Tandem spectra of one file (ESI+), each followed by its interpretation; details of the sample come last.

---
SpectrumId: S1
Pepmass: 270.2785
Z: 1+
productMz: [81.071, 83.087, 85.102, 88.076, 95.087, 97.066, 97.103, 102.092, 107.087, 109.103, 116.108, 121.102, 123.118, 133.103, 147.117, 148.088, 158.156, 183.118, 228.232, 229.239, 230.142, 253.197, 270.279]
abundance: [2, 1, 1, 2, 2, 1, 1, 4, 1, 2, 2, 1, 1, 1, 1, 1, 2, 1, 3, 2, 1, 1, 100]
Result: C17H36NO+; most likely C17H35NO as [M+H]+. No structure assigned. Observed at 347 s.

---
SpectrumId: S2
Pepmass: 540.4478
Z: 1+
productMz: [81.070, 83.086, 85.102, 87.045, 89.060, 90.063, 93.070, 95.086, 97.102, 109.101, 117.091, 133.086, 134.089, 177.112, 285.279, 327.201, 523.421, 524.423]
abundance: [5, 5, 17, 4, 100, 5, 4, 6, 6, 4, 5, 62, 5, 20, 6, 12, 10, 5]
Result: Tentatively CCCCCCCCCCCCCCOCCOCCOCCOCCOCCOCCOCCO or a related isomer (C28H58O8, [M+NH4]+). Class: Organooxygen compounds. Observed at 347 s.
Possible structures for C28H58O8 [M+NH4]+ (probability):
  0.51 CCCCCCCCCCCCCCOCCOCCOCCOCCOCCOCCOCCO
  0.49 none of these
Assigned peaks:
  m/z 81.070 C6H9+
  m/z 83.086 C6H11+
  m/z 85.102 C6H13+
  m/z 87.045 C4H7O2+
  m/z 93.070 C7H9+
  m/z 95.086 C7H11+
  m/z 97.102 C7H13+
  m/z 109.101 C8H13+
  m/z 117.091 C6H13O2+
  m/z 285.279 C18H37O2+
  m/z 327.201 C14H31O8+
  m/z 523.421 C28H59O8+ loss of NH3

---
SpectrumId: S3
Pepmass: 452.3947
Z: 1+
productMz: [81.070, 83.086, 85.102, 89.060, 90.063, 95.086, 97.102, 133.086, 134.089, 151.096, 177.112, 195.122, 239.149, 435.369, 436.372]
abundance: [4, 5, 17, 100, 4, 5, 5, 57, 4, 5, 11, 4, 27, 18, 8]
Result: Tentatively CCCCCCCCCCCCCCOCCOCCOCCOCCOCCO or a related isomer (C24H50O6, [M+NH4]+). Class: Organooxygen compounds. Observed at 348 s.
Possible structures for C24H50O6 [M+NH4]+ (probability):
  0.54 CCCCCCCCCCCCCCOCCOCCOCCOCCOCCO
  0.46 none of these
Assigned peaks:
  m/z 81.070 C6H9+
  m/z 83.086 C6H11+
  m/z 85.102 C6H13+
  m/z 95.086 C7H11+
  m/z 97.102 C7H13+
  m/z 151.096 C6H15O4+
  m/z 195.122 C8H19O5+
  m/z 239.149 C10H23O6+
  m/z 435.369 C24H51O6+ loss of NH3

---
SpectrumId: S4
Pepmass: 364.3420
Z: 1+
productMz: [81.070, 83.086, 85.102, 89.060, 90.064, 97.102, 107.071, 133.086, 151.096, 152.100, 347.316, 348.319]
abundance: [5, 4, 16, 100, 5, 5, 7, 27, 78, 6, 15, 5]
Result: Tentatively 2-[2-(2-tetradecoxyethoxy)ethoxy]ethanol, CCCCCCCCCCCCCCOCCOCCOCCO or a related isomer (C20H42O4, [M+NH4]+). Class: Organooxygen compounds. Observed at 348 s.
Possible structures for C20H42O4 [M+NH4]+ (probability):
  0.60 2-[2-(2-tetradecoxyethoxy)ethoxy]ethanol, CCCCCCCCCCCCCCOCCOCCOCCO
  0.40 none of these
Assigned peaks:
  m/z 81.070 C6H9+
  m/z 83.086 C6H11+
  m/z 85.102 C6H13+
  m/z 97.102 C7H13+
  m/z 107.071 C4H11O3+
  m/z 151.096 C6H15O4+
  m/z 347.316 C20H43O4+ loss of NH3

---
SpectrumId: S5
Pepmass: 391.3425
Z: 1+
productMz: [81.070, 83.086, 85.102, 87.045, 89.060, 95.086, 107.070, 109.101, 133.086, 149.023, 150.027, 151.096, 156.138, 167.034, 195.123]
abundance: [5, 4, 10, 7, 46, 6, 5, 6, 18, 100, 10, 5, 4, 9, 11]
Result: Ion formula C22H47O5+; adduct and structure open. Observed at 348 s.

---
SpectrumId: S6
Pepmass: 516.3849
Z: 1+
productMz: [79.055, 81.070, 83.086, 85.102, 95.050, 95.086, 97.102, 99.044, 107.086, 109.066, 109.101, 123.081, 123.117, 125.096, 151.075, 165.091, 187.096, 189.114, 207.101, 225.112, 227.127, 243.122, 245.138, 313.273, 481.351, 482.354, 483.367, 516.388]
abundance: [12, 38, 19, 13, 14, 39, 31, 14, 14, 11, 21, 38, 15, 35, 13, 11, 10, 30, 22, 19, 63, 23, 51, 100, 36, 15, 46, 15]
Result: Low-mass fragments fit 123.117 C9H15+, 109.101 C8H13+, 107.086 C8H11+, 99.044 C5H7O2+, 97.102 C7H13+, 95.086 C7H11+, 95.050 C6H7O+, 85.102 C6H13+, 83.086 C6H11+, 81.070 C6H9+, 79.055 C6H7+. Observed at 349 s.

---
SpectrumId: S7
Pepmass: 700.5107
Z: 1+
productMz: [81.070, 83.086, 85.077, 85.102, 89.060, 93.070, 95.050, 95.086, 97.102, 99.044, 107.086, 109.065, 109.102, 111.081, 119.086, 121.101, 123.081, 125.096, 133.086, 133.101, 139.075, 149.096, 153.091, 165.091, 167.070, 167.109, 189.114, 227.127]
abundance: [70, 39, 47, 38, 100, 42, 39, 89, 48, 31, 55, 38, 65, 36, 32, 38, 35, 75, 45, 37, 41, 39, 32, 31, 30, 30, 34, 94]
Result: Low-mass fragments fit 119.086 C9H11+, 111.081 C7H11O+, 109.102 C8H13+, 109.065 C7H9O+, 107.086 C8H11+, 99.044 C5H7O2+, 97.102 C7H13+, 95.086 C7H11+, 95.050 C6H7O+, 93.070 C7H9+, 89.060 C4H9O2+, 85.102 C6H13+, 85.077 C4H9N2+, 83.086 C6H11+, 81.070 C6H9+. Observed at 349 s.

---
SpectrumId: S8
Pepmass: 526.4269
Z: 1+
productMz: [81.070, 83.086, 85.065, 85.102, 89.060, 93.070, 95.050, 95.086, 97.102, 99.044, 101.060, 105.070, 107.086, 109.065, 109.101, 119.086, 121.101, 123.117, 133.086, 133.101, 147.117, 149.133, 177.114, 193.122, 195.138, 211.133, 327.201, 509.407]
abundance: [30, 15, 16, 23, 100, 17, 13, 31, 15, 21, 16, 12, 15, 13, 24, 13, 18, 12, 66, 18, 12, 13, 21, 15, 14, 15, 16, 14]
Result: Low-mass fragments fit 149.133 C11H17+, 147.117 C11H15+, 123.117 C9H15+, 119.086 C9H11+, 109.101 C8H13+, 109.065 C7H9O+, 107.086 C8H11+, 105.070 C8H9+, 101.060 C5H9O2+, 99.044 C5H7O2+, 97.102 C7H13+, 95.086 C7H11+, 95.050 C6H7O+, 93.070 C7H9+, 89.060 C4H9O2+, 85.102 C6H13+, 85.065 C5H9O+, 83.086 C6H11+, 81.070 C6H9+. Observed at 349 s.

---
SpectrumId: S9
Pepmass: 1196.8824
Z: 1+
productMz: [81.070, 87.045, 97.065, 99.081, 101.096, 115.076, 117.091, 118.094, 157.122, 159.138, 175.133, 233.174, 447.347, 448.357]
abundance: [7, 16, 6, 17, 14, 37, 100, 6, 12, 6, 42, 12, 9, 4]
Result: [M+NH4]+ of C60H122O21; best candidate, uncertain: CC(O)COC(C)COC(C)COC(C)COC(C)COC(C)COC(C)COC(C)COC(C)COC(C)COC(C)COC(C)COC(C)COC(C)COC(C)COC(C)COC(C)COC(C)COC(C)COC(C)CO. Observed at 350 s.
Possible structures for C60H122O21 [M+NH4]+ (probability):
  0.66 CC(O)COC(C)COC(C)COC(C)COC(C)COC(C)COC(C)COC(C)COC(C)COC(C)COC(C)COC(C)COC(C)COC(C)COC(C)COC(C)COC(C)COC(C)COC(C)COC(C)CO
  0.34 none of these
Assigned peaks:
  m/z 81.070 C6H9+
  m/z 87.045 C4H7O2+
  m/z 97.065 C6H9O+
  m/z 99.081 C6H11O+
  m/z 101.096 C6H13O+
  m/z 115.076 C6H11O2+
  m/z 117.091 C6H13O2+
  m/z 157.122 C9H17O2+
  m/z 159.138 C9H19O2+
  m/z 175.133 C9H19O3+
  m/z 233.174 C12H25O4+
  m/z 447.347 C28H47O4+
  m/z 448.357 C31H46NO+

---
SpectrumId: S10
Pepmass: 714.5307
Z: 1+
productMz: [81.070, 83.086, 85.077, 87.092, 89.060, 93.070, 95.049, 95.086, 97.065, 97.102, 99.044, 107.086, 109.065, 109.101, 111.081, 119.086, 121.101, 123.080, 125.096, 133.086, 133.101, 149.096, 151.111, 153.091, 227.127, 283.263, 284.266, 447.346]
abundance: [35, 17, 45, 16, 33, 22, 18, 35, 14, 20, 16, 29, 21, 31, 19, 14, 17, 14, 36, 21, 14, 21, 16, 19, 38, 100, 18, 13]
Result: Low-mass fragments fit 119.086 C9H11+, 111.081 C7H11O+, 109.101 C8H13+, 109.065 C7H9O+, 107.086 C8H11+, 99.044 C5H7O2+, 97.102 C7H13+, 97.065 C6H9O+, 95.086 C7H11+, 95.049 C6H7O+, 93.070 C7H9+, 89.060 C4H9O2+, 87.092 C4H11N2+, 85.077 C4H9N2+, 83.086 C6H11+, 81.070 C6H9+. Observed at 350 s.

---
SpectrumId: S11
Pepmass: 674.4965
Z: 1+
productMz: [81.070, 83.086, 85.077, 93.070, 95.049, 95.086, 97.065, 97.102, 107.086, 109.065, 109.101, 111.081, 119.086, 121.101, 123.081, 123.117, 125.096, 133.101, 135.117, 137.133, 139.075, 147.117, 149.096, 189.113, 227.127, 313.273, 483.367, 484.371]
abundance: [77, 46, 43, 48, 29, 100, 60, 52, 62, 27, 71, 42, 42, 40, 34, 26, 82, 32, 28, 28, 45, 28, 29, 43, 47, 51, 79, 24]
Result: Low-mass fragments fit 147.117 C11H15+, 137.133 C10H17+, 135.117 C10H15+, 123.117 C9H15+, 119.086 C9H11+, 111.081 C7H11O+, 109.101 C8H13+, 109.065 C7H9O+, 107.086 C8H11+, 97.102 C7H13+, 97.065 C6H9O+, 95.086 C7H11+, 95.049 C6H7O+, 93.070 C7H9+, 85.077 C4H9N2+, 83.086 C6H11+, 81.070 C6H9+. Observed at 350 s.

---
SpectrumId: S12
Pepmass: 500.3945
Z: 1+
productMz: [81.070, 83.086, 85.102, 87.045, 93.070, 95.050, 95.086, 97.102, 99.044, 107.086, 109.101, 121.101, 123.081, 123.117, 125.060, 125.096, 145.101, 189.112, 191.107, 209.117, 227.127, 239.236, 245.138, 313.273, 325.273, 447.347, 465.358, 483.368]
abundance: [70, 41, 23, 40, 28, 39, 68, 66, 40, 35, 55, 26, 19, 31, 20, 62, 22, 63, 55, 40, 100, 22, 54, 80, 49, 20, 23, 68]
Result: C28H54NO6+; most likely C28H50O6 as [M+NH4]+. No structure assigned. This scan alone may not settle the call. Observed at 351 s.
Assigned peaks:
  m/z 81.070 C6H9+
  m/z 83.086 C6H11+
  m/z 85.102 C6H13+
  m/z 87.045 C4H7O2+
  m/z 93.070 C7H9+
  m/z 95.050 C6H7O+
  m/z 95.086 C7H11+
  m/z 97.102 C7H13+
  m/z 99.044 C5H7O2+
  m/z 107.086 C8H11+
  m/z 109.101 C8H13+
  m/z 123.117 C9H15+
  m/z 125.060 C7H9O2+
  m/z 145.101 C11H13+
  m/z 189.112 C9H17O4+
  m/z 191.107 C12H15O2+
  m/z 209.117 C12H17O3+
  m/z 227.127 C12H19O4+
  m/z 239.236 C16H31O+
  m/z 245.138 C12H21O5+
  m/z 313.273 C19H37O3+
  m/z 325.273 C20H37O3+
  m/z 447.347 C28H47O4+ loss of 2 H2O + NH3
  m/z 465.358 C28H49O5+ loss of H2O + NH3
  m/z 483.368 C28H51O6+ loss of NH3

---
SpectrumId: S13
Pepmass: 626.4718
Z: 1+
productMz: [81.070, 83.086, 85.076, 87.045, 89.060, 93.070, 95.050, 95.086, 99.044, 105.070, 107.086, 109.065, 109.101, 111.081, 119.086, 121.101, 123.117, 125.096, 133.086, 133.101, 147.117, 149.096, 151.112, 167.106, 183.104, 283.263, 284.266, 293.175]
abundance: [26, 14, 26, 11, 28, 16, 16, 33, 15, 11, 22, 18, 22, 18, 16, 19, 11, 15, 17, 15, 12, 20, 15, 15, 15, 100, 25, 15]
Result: Low-mass fragments fit 151.112 C10H15O+, 147.117 C11H15+, 123.117 C9H15+, 119.086 C9H11+, 111.081 C7H11O+, 109.101 C8H13+, 109.065 C7H9O+, 107.086 C8H11+, 105.070 C8H9+, 99.044 C5H7O2+, 95.086 C7H11+, 95.050 C6H7O+, 93.070 C7H9+, 89.060 C4H9O2+, 87.045 C4H7O2+, 85.076 C4H9N2+, 83.086 C6H11+, 81.070 C6H9+. Observed at 351 s.

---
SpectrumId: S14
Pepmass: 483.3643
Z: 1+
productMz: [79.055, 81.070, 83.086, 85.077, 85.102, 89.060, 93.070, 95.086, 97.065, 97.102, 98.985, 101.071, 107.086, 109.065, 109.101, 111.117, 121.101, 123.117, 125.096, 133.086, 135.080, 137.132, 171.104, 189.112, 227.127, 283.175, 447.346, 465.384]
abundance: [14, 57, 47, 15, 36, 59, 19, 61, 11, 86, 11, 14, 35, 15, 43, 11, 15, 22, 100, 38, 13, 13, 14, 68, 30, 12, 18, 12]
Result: Low-mass fragments fit 137.132 C10H17+, 123.117 C9H15+, 111.117 C8H15+, 109.101 C8H13+, 109.065 C7H9O+, 107.086 C8H11+, 101.071 C4H9N2O+, 97.102 C7H13+, 97.065 C6H9O+, 95.086 C7H11+, 93.070 C7H9+, 89.060 C4H9O2+, 85.102 C6H13+, 85.077 C4H9N2+, 83.086 C6H11+, 81.070 C6H9+, 79.055 C6H7+. Observed at 351 s.

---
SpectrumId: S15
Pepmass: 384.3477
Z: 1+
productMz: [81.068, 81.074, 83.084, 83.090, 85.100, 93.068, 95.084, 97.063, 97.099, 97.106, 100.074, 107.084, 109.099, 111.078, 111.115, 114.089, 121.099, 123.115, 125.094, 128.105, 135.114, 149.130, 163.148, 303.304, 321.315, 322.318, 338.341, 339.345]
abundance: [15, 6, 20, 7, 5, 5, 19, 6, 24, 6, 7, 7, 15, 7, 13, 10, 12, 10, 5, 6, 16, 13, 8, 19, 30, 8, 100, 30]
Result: Ion formula C23H46NO3+; adduct and structure open. This scan alone may not settle the call. Observed at 351 s.

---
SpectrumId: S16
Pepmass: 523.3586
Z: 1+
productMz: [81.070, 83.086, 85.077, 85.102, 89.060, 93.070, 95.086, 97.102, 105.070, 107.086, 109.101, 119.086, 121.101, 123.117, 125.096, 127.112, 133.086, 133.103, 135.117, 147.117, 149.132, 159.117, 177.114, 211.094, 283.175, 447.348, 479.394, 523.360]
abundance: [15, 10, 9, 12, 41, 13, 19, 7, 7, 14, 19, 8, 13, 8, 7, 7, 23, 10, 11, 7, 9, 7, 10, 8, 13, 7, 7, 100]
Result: Best ion formula, uncertain: C28H52NaO7+. Observed at 352 s.
Assigned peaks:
  m/z 81.070 C6H9+
  m/z 83.086 C6H11+
  m/z 85.102 C6H13+
  m/z 93.070 C7H9+
  m/z 95.086 C7H11+
  m/z 97.102 C7H13+
  m/z 105.070 C8H9+
  m/z 107.086 C8H11+
  m/z 109.101 C8H13+
  m/z 119.086 C9H11+
  m/z 123.117 C9H15+
  m/z 127.112 C8H15O+
  m/z 135.117 C10H15+
  m/z 147.117 C11H15+
  m/z 149.132 C11H17+
  m/z 159.117 C12H15+
  m/z 211.094 C9H16NaO4+
  m/z 283.175 C12H27O7+
  m/z 447.348 C28H47O4+ loss of H5NaO3
  m/z 523.360 precursor

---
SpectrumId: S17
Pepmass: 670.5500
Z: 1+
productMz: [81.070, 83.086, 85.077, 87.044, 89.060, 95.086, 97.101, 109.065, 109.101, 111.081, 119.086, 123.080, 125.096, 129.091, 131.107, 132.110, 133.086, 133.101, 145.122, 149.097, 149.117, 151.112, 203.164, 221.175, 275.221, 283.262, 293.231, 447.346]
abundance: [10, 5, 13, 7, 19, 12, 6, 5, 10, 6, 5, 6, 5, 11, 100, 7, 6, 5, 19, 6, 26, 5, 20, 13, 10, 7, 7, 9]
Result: Low-mass fragments fit 151.112 C10H15O+, 149.117 C7H17O3+, 131.107 C7H15O2+, 129.091 C7H13O2+, 111.081 C7H11O+, 109.101 C8H13+, 97.101 C7H13+, 95.086 C7H11+, 89.060 C4H9O2+, 87.044 C4H7O2+, 85.077 C4H9N2+, 83.086 C6H11+, 81.070 C6H9+. Observed at 352 s.

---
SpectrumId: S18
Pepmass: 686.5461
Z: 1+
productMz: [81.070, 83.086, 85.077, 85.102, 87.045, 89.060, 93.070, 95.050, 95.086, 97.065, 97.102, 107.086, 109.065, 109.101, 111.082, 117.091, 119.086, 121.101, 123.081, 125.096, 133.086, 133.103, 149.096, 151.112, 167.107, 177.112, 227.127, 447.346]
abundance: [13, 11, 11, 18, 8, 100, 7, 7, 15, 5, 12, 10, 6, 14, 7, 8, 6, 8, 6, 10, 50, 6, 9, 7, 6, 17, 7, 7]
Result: Low-mass fragments fit 151.112 C10H15O+, 119.086 C9H11+, 117.091 C6H13O2+, 109.101 C8H13+, 109.065 C7H9O+, 107.086 C8H11+, 97.102 C7H13+, 97.065 C6H9O+, 95.086 C7H11+, 95.050 C6H7O+, 93.070 C7H9+, 89.060 C4H9O2+, 87.045 C4H7O2+, 85.102 C6H13+, 85.077 C4H9N2+, 83.086 C6H11+, 81.070 C6H9+. Observed at 352 s.

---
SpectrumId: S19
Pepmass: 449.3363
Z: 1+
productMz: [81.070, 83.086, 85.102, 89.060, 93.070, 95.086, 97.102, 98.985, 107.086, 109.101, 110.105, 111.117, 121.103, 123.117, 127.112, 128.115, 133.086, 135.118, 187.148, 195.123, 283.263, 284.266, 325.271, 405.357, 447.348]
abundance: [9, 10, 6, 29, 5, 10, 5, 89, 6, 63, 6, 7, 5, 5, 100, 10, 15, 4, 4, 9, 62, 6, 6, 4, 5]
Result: Low-mass fragments fit 127.112 C8H15O+, 123.117 C9H15+, 111.117 C8H15+, 109.101 C8H13+, 107.086 C8H11+, 95.086 C7H11+, 89.060 C4H9O2+, 85.102 C6H13+, 83.086 C6H11+, 81.070 C6H9+. Observed at 352 s.

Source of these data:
Species named by the depositors: Bike
Acquired on: Q Exactive
Study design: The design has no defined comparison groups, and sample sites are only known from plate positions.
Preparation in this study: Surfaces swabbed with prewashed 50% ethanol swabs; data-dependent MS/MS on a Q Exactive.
Extract: 50% ethanol swab
Setting: bike and helmet surfaces
Material: swab of bike, helmet or lock surface
Data set: Wide MS Course Human Habitat Group 1
